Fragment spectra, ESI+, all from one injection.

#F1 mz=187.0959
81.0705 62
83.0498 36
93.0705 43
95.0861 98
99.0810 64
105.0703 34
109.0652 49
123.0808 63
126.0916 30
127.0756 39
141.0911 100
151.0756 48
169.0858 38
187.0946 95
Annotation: Mass differences fit 2 H2O to 151.0756, CH2O2 to 141.0911, C2H4O2 to 127.0756, CH2O2 + H2O to 123.0808. By mass alone: 141.0911 C8H13O2+, 127.0756 C7H11O2+, 126.0916 C7H12NO+, 123.0808 C8H11O+, 109.0652 C7H9O+, 99.0810 C6H11O+, 95.0861 C7H11+, 93.0705 C7H9+, 83.0498 C5H7O+, 81.0705 C6H9+. No formula scored well. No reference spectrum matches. Observed at 1.7 min.

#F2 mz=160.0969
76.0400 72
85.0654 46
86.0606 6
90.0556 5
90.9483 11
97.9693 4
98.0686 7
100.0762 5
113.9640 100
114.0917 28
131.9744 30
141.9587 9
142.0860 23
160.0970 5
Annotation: Ion C7H14NO3+, likely [M+H]+ of C7H13NO3; structure open. Estimated probability 0.96. Observed at 1.7 min.
Fragment ions: 160.0970 = precursor; 142.0860 = C7H12NO2+; 114.0917 = C6H12NO+; 100.0762 = C5H10NO+; 90.0556 = C3H8NO2+; 86.0606 = C4H8NO+; 85.0654 = C5H9O+; 76.0400 = C2H6NO2+
Ranked candidates for C7H13NO3 [M+H]+: Gly-C5:0, CCCCC(=O)NCC(=O)O: 7%; Isovalerylglycine, CC(C)CC(=O)NCC(=O)O: 7%; other: 86%

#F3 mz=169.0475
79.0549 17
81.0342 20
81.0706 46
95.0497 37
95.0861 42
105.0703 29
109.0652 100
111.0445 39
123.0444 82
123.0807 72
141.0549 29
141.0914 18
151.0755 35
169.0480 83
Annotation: Tentative composition C6H10NaO4+. This spectrum alone may not be enough to confirm it. Observed at 1.7 min.

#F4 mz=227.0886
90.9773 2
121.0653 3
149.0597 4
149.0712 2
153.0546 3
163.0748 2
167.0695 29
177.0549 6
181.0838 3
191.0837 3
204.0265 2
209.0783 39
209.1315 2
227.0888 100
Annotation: Tentative composition C9H16NaO5+. This spectrum alone may not be enough to confirm it. Estimated probability 0.63. Observed at 1.7 min.
Fragment ions: 227.0888 = precursor; 209.0783 = C9H14NaO4+; 181.0838 = C8H14NaO3+; 153.0546 = C8H9O3+; 149.0597 = C9H9O2+; 121.0653 = C8H9O+

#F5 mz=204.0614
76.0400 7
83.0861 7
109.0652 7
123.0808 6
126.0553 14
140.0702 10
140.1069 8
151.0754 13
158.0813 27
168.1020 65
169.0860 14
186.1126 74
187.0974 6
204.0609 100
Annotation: By mass alone: 126.0553 C6H8NO2+, 76.0400 C2H6NO2+. No formula scored well. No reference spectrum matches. Observed at 1.8 min.

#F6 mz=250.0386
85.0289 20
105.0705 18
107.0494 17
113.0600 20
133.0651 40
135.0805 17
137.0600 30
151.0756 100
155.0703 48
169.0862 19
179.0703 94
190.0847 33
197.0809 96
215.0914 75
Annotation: By mass alone: 155.0703 C8H11O3+, 113.0600 C6H9O2+, 107.0494 C7H7O+, 105.0705 C8H9+, 85.0289 C4H5O2+. No formula scored well. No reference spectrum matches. Observed at 1.8 min.

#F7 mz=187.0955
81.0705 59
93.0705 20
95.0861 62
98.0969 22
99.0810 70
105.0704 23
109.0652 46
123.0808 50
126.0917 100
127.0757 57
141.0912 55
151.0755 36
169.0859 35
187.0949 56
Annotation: Mass differences fit 2 H2O to 151.0755, CH2O2 to 141.0912, C2H4O2 to 127.0757, CH2O2 + H2O to 123.0808. By mass alone: 141.0912 C8H13O2+, 127.0757 C7H11O2+, 126.0917 C7H12NO+, 123.0808 C8H11O+, 109.0652 C7H9O+, 99.0810 C6H11O+, 95.0861 C7H11+, 93.0705 C7H9+, 81.0705 C6H9+. No formula scored well. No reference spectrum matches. Observed at 1.8 min.

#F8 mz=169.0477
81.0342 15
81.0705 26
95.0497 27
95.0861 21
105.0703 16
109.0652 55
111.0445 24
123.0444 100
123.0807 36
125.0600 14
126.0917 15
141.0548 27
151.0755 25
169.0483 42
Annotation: Tentative composition C6H10NaO4+. This spectrum alone may not be enough to confirm it. Observed at 1.8 min.

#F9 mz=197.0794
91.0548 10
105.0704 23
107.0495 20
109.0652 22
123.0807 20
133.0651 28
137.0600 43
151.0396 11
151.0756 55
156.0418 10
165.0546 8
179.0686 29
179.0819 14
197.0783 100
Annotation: Tentative composition C8H14NaO4+. This spectrum alone may not be enough to confirm it. Estimated probability 0.73. Observed at 1.8 min.
Fragment ions: 197.0783 = precursor; 179.0686 = C8H12NaO3+; 137.0600 = C8H9O2+; 123.0807 = C8H11O+; 109.0652 = C7H9O+; 107.0495 = C7H7O+; 105.0704 = C8H9+; 91.0548 = C7H7+

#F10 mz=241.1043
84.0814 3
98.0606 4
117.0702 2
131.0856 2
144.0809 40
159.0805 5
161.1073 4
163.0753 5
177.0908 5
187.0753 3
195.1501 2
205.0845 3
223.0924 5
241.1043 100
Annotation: By mass alone: 161.1073 C10H13N2+, 144.0809 C10H10N+, 131.0856 C10H11+, 117.0702 C9H9+. No formula scored well. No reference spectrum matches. Observed at 1.8 min.

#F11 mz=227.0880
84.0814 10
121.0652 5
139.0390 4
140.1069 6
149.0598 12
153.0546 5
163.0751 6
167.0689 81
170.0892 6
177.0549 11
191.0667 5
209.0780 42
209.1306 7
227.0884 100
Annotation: Mass differences fit H2O to 209.0780. No formula scored well. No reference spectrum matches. Observed at 1.9 min.

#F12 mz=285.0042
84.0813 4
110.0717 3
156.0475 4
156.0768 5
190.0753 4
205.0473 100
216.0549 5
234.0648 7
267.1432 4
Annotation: Mass differences fit SO3 to 205.0473. No formula scored well. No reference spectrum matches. Observed at 1.9 min.

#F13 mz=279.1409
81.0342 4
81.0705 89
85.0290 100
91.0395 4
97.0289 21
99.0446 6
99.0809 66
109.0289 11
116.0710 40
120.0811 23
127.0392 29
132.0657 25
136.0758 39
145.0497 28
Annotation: By mass alone: 136.0758 C8H10NO+, 109.0289 C6H5O2+, 99.0809 C6H11O+, 99.0446 C5H7O2+, 97.0289 C5H5O2+, 85.0290 C4H5O2+, 81.0705 C6H9+. Possible markers: 136.0758 (tyrosine immonium). No formula scored well. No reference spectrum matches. Observed at 1.9 min.

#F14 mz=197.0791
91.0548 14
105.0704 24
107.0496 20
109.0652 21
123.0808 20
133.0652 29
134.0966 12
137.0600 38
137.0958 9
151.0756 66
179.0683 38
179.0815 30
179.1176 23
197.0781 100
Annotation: Tentative composition C8H14NaO4+. This spectrum alone may not be enough to confirm it. Observed at 1.9 min.

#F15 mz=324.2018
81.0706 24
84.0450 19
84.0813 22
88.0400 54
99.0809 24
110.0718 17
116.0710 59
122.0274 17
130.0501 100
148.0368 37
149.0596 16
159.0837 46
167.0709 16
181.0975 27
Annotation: By mass alone: 116.0710 C5H10NO2+, 110.0718 C5H8N3+, 99.0809 C6H11O+, 88.0400 C3H6NO2+, 84.0813 C5H10N+, 84.0450 C4H6NO+, 81.0706 C6H9+. Possible markers: 110.0718 (histidine immonium), 84.0813 (lysine or pipecolate immonium), 84.0450 (glutamate or glutamine fragment). No formula scored well. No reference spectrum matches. Observed at 2.0 min.

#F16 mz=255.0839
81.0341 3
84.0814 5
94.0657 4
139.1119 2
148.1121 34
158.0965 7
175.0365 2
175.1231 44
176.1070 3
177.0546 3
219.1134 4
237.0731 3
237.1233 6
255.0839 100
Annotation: By mass alone: 94.0657 C6H8N+, 84.0814 C5H10N+, 81.0341 C5H5O+. No formula scored well. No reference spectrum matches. Observed at 2.0 min.

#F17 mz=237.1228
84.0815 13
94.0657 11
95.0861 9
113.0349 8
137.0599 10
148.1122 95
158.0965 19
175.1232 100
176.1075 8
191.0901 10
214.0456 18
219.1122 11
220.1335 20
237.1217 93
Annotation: Mass differences fit H2O to 219.1122. Formula candidates: C12H17N2O3+ (score 0.68, explains 79%). Top candidate: [M+H]+ of C12H16N2O3. Under C12H17N2O3+: assigned ions: 176.1075 C11H14NO+, 175.1232 C11H15N2+, 158.0965 C11H12N+, 148.1122 C10H14N+, 137.0599 C8H9O2+, 113.0349 C4H5N2O2+, 95.0861 C7H11+, 94.0657 C6H8N+, 84.0815 C5H10N+. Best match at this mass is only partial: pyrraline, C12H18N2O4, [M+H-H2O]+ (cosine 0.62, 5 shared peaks). Observed at 2.0 min.

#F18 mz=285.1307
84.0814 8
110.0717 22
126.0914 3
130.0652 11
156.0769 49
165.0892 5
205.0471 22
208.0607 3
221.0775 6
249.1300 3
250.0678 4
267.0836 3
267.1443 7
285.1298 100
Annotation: Tentative composition C10H17N6O4+. Estimated probability 0.57. Observed at 2.0 min.
Fragment ions: 285.1298 = precursor; 205.0471 = C7H5N6O2+; 165.0892 = C6H9N6+; 156.0769 = C6H10N3O2+; 126.0914 = C7H12NO+; 110.0717 = C5H8N3+; 84.0814 = C5H10N+

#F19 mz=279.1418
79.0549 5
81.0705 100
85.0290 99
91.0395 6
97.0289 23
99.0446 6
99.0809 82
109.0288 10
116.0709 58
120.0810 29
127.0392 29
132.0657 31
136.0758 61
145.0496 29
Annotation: By mass alone: 136.0758 C8H10NO+, 132.0657 C5H10NO3+, 120.0810 C8H10N+, 116.0709 C5H10NO2+, 109.0288 C6H5O2+, 99.0809 C6H11O+, 99.0446 C5H7O2+, 97.0289 C5H5O2+, 85.0290 C4H5O2+, 81.0705 C6H9+, 79.0549 C6H7+. Possible markers: 136.0758 (tyrosine immonium), 120.0810 (phenylalanine immonium). No formula scored well. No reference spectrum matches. Observed at 2.0 min.

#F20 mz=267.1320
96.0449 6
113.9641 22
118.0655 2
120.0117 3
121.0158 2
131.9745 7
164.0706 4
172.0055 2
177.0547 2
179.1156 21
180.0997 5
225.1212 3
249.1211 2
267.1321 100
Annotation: Ion C11H20N2NaO4+, likely [M+Na]+ of C11H20N2O4; structure open. Likely class: Carboxylic acids and derivatives. Estimated probability 0.98. Observed at 2.0 min.
Fragment ions: 267.1321 = precursor; 249.1211 = C11H18N2NaO3+; 225.1212 = C9H18N2NaO3+; 180.0997 = C8H15NNaO2+; 179.1156 = C8H16N2NaO+; 164.0706 = C9H10NO2+; 118.0655 = C8H8N+; 96.0449 = C5H6NO+
Ranked candidates for C11H20N2O4 [M+Na]+: CC(=O)NCCCCCC(NC(C)=O)C(=O)O (in silico): 7%; CC(=O)NC(CCCCN(C)C(C)=O)C(=O)O (in silico): 5%; other: 88%

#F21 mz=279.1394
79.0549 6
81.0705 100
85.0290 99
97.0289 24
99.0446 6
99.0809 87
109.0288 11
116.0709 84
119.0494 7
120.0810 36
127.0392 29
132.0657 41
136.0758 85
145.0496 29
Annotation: By mass alone: 132.0657 C5H10NO3+, 116.0709 C5H10NO2+, 109.0288 C6H5O2+, 99.0809 C6H11O+, 99.0446 C5H7O2+, 97.0289 C5H5O2+, 85.0290 C4H5O2+, 81.0705 C6H9+, 79.0549 C6H7+. No formula scored well. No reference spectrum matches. Observed at 2.0 min.

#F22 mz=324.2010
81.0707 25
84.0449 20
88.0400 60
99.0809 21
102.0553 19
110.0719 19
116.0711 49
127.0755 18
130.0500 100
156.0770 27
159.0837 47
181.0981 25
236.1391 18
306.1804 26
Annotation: By mass alone: 156.0770 C6H10N3O2+, 127.0755 C7H11O2+, 116.0711 C5H10NO2+, 102.0553 C4H8NO2+, 99.0809 C6H11O+, 88.0400 C3H6NO2+, 84.0449 C4H6NO+, 81.0707 C6H9+. Possible markers: 84.0449 (glutamate or glutamine fragment). No formula scored well. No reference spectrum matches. Observed at 2.1 min.

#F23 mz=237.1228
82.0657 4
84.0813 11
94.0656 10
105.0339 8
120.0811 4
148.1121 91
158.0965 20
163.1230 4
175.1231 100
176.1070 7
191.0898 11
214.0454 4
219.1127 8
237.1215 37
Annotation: Composition C12H17N2O3+; not identified further. Estimated probability 1.00. Observed at 2.1 min.
Fragment ions: 237.1215 = precursor; 219.1127 = C12H15N2O2+; 176.1070 = C11H14NO+; 175.1231 = C11H15N2+; 163.1230 = C10H15N2+; 158.0965 = C11H12N+; 148.1121 = C10H14N+; 120.0811 = C8H10N+; 105.0339 = C7H5O+; 94.0656 = C6H8N+; 84.0813 = C5H10N+
Ranked candidates for C12H18N2O4 [M+H-H2O]+: pyrraline, NC(CCCCn1c(C=O)ccc1CO)C(=O)O: 25%; other: 75%

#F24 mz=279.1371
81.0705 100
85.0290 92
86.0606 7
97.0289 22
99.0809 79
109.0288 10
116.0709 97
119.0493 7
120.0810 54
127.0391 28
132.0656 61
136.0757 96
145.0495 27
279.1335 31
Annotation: Formula candidates: C11H23N2O4S+ (score 0.89, explains 96%). Under C11H23N2O4S+: fragments: 145.0495 C6H9O4+, 136.0757 C8H10NO+, 132.0656 C5H10NO3+, 127.0391 C6H7O3+, 120.0810 C8H10N+, 119.0493 C8H7O+, 116.0709 C5H10NO2+, 109.0288 C6H5O2+, 99.0809 C6H11O+, 97.0289 C5H5O2+, 86.0606 C4H8NO+, 85.0290 C4H5O2+, 81.0705 C6H9+. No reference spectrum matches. Observed at 2.1 min.

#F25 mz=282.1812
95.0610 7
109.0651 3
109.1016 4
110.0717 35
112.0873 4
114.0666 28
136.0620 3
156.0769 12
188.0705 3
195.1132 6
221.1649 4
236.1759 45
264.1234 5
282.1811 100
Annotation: Ion C14H24N3O3+, likely [M+H]+ of C14H23N3O3; structure open. Likely class: Carboxylic acids and derivatives. Estimated probability 0.98. Observed at 2.1 min.
Fragment ions: 282.1811 = precursor; 236.1759 = C13H22N3O+; 221.1649 = C13H21N2O+; 195.1132 = C10H15N2O2+; 156.0769 = C6H10N3O2+; 114.0666 = C4H8N3O+; 112.0873 = C5H10N3+; 110.0717 = C5H8N3+; 109.1016 = C8H13+; 109.0651 = C7H9O+; 95.0610 = C5H7N2+
Ranked candidates for C14H23N3O3 [M+H]+: 3-(1H-imidazol-5-yl)-2-(octanoylamino)propanoic acid, CCCCCCCC(=O)NC(Cc1cnc[nH]1)C(=O)O: 21%; other: 79%

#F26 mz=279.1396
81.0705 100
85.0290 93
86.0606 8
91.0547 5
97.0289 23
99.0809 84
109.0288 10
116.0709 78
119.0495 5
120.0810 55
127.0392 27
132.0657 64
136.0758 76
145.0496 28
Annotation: By mass alone: 116.0709 C5H10NO2+, 109.0288 C6H5O2+, 99.0809 C6H11O+, 97.0289 C5H5O2+, 86.0606 C4H8NO+, 85.0290 C4H5O2+, 81.0705 C6H9+. No formula scored well. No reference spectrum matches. Observed at 2.1 min.

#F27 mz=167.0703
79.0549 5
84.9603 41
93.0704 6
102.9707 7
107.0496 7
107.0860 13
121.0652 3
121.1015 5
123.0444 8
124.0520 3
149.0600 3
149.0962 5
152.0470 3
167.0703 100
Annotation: Composition C9H11O3+; not identified further. Observed at 2.1 min.

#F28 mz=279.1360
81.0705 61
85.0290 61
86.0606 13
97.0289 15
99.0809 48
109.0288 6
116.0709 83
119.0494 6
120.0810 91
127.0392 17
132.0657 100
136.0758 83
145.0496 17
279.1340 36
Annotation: By mass alone: 136.0758 C8H10NO+, 132.0657 C5H10NO3+, 127.0392 C6H7O3+, 120.0810 C8H10N+, 116.0709 C5H10NO2+, 109.0288 C6H5O2+, 99.0809 C6H11O+, 97.0289 C5H5O2+, 86.0606 C4H8NO+, 85.0290 C4H5O2+, 81.0705 C6H9+. Possible markers: 136.0758 (tyrosine immonium), 120.0810 (phenylalanine immonium). No formula scored well. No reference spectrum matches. Observed at 2.2 min.

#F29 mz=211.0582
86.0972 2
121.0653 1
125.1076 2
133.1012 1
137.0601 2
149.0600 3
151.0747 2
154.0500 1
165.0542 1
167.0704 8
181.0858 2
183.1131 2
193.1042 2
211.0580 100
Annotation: By mass alone: 154.0500 C7H8NO3+. No formula scored well. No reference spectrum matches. Observed at 2.2 min.

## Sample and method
Sample origin: Mus musculus
MS platform: Q Exactive
Study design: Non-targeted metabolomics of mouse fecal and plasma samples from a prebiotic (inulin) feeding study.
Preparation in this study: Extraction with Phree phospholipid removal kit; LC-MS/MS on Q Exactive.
This injection: extract: Phree phospholipid removal kit; treatment: inulin prebiotic
Data set: Plasma and Fecal Samples
Keywords: metabolomics, plasma
